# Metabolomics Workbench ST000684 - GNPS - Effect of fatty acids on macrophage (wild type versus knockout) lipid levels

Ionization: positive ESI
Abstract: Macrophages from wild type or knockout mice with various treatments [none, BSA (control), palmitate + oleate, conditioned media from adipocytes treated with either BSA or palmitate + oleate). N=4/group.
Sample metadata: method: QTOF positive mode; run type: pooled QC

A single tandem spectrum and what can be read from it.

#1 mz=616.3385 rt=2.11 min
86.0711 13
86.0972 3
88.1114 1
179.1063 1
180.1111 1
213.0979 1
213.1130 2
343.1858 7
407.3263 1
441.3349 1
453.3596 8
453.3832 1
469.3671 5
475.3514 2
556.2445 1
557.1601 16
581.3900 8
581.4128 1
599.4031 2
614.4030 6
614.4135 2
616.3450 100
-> Fragments with one fitting formula: 88.1114 C5H14N+, 86.0972 C5H12N+. Possible markers: 86.0972 (leucine or isoleucine immonium). Formula: undetermined. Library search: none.
